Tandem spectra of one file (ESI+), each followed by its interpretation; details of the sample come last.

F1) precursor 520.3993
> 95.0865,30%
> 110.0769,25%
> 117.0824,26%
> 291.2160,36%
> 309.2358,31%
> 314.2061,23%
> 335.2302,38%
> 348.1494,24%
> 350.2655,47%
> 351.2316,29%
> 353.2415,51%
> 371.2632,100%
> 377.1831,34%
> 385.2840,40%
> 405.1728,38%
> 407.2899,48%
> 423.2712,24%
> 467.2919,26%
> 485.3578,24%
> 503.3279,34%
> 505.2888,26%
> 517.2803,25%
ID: Ion formula probably C31H54NO5+. Some main peaks are unassigned, so the spectrum may be mixed. Elutes at 1671 s.

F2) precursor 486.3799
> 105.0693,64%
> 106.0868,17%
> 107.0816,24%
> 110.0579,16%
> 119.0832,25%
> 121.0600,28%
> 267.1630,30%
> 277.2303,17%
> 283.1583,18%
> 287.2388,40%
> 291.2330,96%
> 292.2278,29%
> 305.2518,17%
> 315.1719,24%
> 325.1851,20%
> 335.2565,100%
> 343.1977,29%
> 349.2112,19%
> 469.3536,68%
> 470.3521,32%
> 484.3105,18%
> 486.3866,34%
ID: Losses from the precursor: NH3 to 469.3536. Low-mass fragments fit 106.0868 C4H12NO2+. No formula scored well. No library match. Elutes at 1704 s.

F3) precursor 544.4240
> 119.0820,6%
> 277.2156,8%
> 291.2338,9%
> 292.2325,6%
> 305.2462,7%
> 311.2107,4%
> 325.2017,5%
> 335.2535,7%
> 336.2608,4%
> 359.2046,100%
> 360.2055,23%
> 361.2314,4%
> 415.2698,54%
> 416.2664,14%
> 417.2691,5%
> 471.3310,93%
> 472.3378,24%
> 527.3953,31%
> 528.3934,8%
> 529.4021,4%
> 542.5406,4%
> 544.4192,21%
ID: Losses from the precursor: NH3 to 527.3953. Formula candidates: C30H58NO7+ 0.60. If right, neutral C30H54O7, [M+NH4]+. If C30H58NO7+: assigned ions: 528.3934 C29H54NO7+, 527.3953 C30H55O7+, 471.3310 C26H47O7+, 416.2664 C21H38NO7+, 415.2698 C22H39O7+, 359.2046 C18H31O7+, 291.2338 C19H31O2+, 277.2156 C18H29O2+. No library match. Elutes at 1765 s.

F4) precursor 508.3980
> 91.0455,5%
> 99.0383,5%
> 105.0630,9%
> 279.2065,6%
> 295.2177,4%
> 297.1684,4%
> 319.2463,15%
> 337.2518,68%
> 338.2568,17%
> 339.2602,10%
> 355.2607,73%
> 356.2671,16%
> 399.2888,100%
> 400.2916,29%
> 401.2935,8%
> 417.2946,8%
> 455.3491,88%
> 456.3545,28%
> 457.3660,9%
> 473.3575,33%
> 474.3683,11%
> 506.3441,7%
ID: C30H54NO5+; most likely C30H50O5 as [M+NH4]+. No structure assigned. Some main peaks are unassigned, so the spectrum may be mixed. Elutes at 1766 s.

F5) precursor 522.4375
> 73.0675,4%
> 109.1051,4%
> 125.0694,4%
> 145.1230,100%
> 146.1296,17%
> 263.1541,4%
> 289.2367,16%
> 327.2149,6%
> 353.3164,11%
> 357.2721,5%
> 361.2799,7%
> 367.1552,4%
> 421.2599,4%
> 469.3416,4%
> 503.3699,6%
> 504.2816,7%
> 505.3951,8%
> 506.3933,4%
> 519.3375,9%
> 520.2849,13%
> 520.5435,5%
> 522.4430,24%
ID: Low-mass fragments fit 146.1296 C6H16N3O+, 145.1230 C8H17O2+. Formula candidates: C28H60NO7+ 0.12. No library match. Elutes at 1767 s.

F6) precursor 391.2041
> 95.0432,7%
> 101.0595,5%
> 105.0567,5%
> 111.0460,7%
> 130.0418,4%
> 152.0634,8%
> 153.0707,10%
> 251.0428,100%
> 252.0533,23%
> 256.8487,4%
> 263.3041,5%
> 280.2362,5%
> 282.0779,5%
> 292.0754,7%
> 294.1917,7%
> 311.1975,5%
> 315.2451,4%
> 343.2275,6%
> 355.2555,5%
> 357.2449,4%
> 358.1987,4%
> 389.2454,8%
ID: Ion formula C22H32O4P+; adduct and structure open. Some main peaks are unassigned, so the spectrum may be mixed. Elutes at 1775 s.

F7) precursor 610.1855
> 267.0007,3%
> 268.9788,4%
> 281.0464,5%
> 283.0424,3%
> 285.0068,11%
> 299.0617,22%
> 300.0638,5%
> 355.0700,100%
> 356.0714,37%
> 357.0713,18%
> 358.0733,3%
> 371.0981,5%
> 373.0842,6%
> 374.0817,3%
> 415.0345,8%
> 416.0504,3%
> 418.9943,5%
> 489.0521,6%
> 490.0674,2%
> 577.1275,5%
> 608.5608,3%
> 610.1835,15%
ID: Likely siloxane background ion. Estimated probability 0.95. Elutes at 1777 s.

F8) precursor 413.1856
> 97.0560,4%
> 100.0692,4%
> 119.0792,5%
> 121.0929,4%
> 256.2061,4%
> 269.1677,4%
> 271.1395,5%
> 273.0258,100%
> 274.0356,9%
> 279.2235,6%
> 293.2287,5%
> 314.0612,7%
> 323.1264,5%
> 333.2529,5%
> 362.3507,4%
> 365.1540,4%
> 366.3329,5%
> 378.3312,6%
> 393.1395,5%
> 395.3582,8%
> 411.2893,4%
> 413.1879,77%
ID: Ion formula probably C22H31NaO4P+. Another ion of the same compound would help confirm this. Some main peaks are unassigned, so the spectrum may be mixed. Elutes at 1778 s.

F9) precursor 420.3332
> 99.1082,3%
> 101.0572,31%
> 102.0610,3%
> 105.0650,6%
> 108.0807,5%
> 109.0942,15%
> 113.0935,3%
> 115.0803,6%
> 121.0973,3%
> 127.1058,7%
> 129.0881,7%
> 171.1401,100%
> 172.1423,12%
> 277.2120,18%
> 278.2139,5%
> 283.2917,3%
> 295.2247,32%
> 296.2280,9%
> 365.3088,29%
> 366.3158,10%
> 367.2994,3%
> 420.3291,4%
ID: Ion formula probably C22H46NO6+. Some main peaks are unassigned, so the spectrum may be mixed. Elutes at 1782 s.

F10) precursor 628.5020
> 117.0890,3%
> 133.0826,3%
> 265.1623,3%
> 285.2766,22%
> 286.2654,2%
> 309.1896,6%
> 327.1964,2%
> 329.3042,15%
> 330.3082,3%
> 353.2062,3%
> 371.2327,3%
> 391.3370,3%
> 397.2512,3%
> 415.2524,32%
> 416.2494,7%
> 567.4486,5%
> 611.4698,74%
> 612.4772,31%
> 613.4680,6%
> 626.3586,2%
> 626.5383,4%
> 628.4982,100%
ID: [M+NH4]+ of C32H66O10; a weak lead is CCCCCCCCCCCCCCOCCOCCOCCOCCOCCOCCOCCOCCOCCO or something close to it. Class: Organooxygen compounds. Estimated probability 0.51. Elutes at 1815 s.
Assigned peaks: m/z 309.1896 C14H29O7+ | m/z 329.3042 C20H41O3+ | m/z 415.2524 C18H39O10+ | m/z 416.2494 C17H38NO10+ | m/z 567.4486 C30H63O9+ | m/z 611.4698 C32H67O10+ | m/z 628.4982 C32H70NO10+ precursor
Ranked candidates for C32H66O10 [M+NH4]+: CCCCCCCCCCCCCCOCCOCCOCCOCCOCCOCCOCCOCCOCCO 0.51 | not listed 0.49

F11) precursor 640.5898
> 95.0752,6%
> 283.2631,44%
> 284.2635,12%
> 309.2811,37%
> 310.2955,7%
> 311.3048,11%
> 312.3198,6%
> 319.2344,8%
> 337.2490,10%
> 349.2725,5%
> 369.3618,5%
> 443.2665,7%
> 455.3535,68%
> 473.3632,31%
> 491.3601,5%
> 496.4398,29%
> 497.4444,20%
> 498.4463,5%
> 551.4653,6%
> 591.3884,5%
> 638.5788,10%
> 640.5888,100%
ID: Ion formula probably C39H78NO5+. Elutes at 1820 s.

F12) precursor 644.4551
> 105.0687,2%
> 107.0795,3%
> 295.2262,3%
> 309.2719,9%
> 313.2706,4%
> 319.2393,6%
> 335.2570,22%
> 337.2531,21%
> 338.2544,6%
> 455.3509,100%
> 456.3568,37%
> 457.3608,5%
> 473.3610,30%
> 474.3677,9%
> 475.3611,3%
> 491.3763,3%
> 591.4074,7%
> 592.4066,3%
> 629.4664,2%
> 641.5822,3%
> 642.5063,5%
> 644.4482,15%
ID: C38H62NO7+; most likely C38H58O7 as [M+NH4]+. No structure assigned. Estimated probability 0.84. Elutes at 1821 s.
Assigned peaks: m/z 335.2570 C21H35O3+ | m/z 337.2531 C24H33O+ | m/z 455.3509 C30H47O3+ | m/z 473.3610 C30H49O4+ | m/z 591.4074 C38H55O5+ | m/z 644.4482 C38H62NO7+ precursor

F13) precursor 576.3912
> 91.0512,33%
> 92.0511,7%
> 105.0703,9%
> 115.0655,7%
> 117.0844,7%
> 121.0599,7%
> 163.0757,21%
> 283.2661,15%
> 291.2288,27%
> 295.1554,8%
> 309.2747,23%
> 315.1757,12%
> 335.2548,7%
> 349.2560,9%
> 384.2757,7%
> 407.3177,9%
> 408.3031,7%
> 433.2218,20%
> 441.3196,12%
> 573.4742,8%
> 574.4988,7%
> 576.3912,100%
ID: Low-mass fragments fit 105.0703 C8H9+. No formula scored well. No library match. Elutes at 1830 s.

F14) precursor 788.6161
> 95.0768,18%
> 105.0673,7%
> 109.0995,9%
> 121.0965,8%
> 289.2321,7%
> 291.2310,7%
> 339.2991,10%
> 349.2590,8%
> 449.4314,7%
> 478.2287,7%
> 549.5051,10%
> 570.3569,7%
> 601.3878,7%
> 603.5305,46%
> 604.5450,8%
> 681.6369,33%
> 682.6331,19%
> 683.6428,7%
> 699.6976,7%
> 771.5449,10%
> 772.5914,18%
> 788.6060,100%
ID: Low-mass fragments fit 121.0965 C4H13N2O2+. No formula scored well. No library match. Elutes at 1831 s.

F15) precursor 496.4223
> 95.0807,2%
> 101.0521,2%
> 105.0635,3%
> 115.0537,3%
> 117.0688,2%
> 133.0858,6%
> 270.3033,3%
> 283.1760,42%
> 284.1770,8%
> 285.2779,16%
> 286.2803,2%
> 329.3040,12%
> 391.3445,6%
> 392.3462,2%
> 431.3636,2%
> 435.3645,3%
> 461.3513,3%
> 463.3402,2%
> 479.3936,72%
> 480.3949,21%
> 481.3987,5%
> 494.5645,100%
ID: C26H58NO7+; most likely C26H54O7 as [M+NH4]+. No structure assigned. Elutes at 1833 s.

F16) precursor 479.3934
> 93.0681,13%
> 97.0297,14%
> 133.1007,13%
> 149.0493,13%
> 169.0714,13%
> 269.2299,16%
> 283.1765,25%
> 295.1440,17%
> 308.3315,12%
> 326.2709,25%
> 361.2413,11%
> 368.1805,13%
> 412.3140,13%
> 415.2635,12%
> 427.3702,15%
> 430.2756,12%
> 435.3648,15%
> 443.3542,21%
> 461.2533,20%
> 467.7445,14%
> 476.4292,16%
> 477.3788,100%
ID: Low-mass fragments fit 133.1007 C10H13+. No formula scored well. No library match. Elutes at 1835 s.

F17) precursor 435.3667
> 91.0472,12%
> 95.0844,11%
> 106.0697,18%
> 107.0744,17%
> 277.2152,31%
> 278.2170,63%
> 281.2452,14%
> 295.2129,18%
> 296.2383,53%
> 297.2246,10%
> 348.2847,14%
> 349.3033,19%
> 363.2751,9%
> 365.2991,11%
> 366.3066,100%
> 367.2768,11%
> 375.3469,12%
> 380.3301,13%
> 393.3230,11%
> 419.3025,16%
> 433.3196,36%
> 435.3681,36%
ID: Losses from the precursor: C2H4O2 to 375.3469. No formula scored well. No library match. Elutes at 1837 s.

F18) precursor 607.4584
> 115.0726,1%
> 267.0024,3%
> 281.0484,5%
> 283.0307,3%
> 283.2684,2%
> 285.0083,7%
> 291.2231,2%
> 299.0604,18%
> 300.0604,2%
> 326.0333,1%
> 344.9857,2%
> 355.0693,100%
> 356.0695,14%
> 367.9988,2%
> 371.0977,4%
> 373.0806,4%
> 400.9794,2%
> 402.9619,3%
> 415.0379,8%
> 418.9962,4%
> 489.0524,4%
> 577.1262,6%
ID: Likely siloxane background ion. Estimated probability 0.95. Elutes at 1852 s.

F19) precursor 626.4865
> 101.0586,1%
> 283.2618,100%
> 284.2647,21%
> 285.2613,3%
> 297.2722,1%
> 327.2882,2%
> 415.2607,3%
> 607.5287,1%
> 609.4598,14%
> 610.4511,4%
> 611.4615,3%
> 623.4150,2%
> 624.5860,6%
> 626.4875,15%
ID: Likely CCCCCCCCCCCCCCCC(=O)OCCOCCOCCOCCOCCOCCOCCOCCO or a close isomer (C32H64O10, [M+NH4]+). Estimated probability 0.72. Elutes at 1873 s.
Assigned peaks: m/z 283.2618 C18H35O2+ | m/z 609.4598 C32H65O10+ | m/z 610.4511 C31H64NO10+ | m/z 626.4875 C32H68NO10+ precursor
Ranked candidates for C32H64O10 [M+NH4]+: CCCCCCCCCCCCCCCC(=O)OCCOCCOCCOCCOCCOCCOCCOCCO 0.72 | not listed 0.28

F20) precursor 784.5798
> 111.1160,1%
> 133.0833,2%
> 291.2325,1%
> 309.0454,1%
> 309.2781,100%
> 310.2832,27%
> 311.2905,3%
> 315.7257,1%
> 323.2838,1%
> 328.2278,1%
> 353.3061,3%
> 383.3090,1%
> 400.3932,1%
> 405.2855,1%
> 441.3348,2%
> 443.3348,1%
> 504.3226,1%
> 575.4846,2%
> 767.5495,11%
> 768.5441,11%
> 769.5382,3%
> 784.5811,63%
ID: C40H82NO13+; most likely C40H78O13 as [M+NH4]+. No structure assigned. Estimated probability 0.78. Elutes at 1874 s.
Assigned peaks: m/z 309.2781 C20H37O2+ | m/z 767.5495 C40H79O13+ | m/z 768.5441 C39H78NO13+ | m/z 784.5811 C40H82NO13+ precursor
Ranked candidates for C40H78O13 [M+NH4]+: CCCCCCCCC=CCCCCCCCC(=O)OCCOCCOCCOCCOCCOCCOCCOCCOCCOCCOCCO (in silico) 0.20 | not listed 0.80

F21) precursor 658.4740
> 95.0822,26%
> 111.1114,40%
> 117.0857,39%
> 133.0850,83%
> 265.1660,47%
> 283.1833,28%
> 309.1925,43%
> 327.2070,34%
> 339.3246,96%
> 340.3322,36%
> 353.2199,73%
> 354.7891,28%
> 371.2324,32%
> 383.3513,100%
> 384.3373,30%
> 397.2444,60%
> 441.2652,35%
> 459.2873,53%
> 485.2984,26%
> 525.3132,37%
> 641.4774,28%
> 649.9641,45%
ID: Ion formula probably C32H68NO12+. Elutes at 1919 s.

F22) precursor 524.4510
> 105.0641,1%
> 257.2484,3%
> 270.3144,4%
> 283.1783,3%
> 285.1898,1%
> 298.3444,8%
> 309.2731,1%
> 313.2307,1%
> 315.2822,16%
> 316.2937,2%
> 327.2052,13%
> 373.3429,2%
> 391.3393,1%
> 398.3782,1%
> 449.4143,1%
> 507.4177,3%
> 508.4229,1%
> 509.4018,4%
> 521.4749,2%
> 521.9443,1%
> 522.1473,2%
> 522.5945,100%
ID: Ion formula probably C28H62NO7+. Some main peaks are unassigned, so the spectrum may be mixed. Elutes at 1935 s.

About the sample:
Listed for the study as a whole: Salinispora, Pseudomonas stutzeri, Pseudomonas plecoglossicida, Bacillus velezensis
Mass spectrometer: micrOTOF-Q II
Preparation in this study: Cultivation in A1 liquid medium, ethyl acetate extraction, LC-MS on micrOTOF-Q II.
Medium: A1 liquid medium
Material: culture extract
Extract: ethyl acetate
Study: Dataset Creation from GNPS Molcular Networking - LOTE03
